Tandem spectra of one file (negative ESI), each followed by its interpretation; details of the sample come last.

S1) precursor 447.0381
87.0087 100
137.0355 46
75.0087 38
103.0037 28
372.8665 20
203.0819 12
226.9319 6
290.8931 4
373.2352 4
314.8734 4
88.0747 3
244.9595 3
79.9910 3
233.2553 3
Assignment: By mass alone: 103.0037 C3H3O4-, 87.0087 C3H3O3-, 75.0087 C2H3O3-.

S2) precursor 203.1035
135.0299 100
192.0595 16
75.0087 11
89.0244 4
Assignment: Tentative composition C8H15N2O4-. Some main peaks are unassigned, so the spectrum may be mixed.

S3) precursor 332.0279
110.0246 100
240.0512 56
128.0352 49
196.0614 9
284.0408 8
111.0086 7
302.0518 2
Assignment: By mass alone: 128.0352 C5H6NO3-, 111.0086 C5H3O3-, 110.0246 C5H4NO2-. Formula candidates: C12H14NO6S2- (96% of fragment height).

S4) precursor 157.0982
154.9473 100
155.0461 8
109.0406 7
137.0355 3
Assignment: Not annotated.

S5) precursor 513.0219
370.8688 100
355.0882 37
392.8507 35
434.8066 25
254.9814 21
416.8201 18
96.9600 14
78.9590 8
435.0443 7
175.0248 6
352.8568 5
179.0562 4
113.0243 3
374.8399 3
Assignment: Likely inorganic or metal-containing ion. (p = 0.65).

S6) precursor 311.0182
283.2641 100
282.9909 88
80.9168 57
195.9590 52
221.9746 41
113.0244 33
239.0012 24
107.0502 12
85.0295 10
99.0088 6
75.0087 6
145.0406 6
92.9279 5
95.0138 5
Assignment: By mass alone: 113.0244 C5H5O3-, 99.0088 C4H3O3-, 85.0295 C4H5O2-, 75.0087 C2H3O3-.

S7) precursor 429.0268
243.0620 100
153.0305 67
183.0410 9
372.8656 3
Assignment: Formula candidates: C11H13N2O16- (89% of fragment height). If right, neutral C11H14N2O16, [M-H]-. Under C11H13N2O16-: assigned ions: 183.0410 C7H7N2O4-, 153.0305 C6H5N2O3-.

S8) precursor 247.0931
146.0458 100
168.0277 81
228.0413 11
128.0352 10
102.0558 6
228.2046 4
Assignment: Likely formula C9H16N2O6 ([M-H]-, ion C9H15N2O6-). (p = 0.74).
Assigned peaks: 102.0558: C4H8NO2-; 128.0352: C5H6NO3-; 146.0458: C5H8NO4-
Ranked candidates for C9H16N2O6 [M-H]-: 2-[(4-amino-3-hydroxybutanoyl)amino]pentanedioic acid, NCC(O)CC(=O)NC(CCC(=O)O)C(=O)O: 16%; Thr-Glu, CC(O)C(N)C(=O)NC(CCC(=O)O)C(=O)O: 9%; something else: 75%
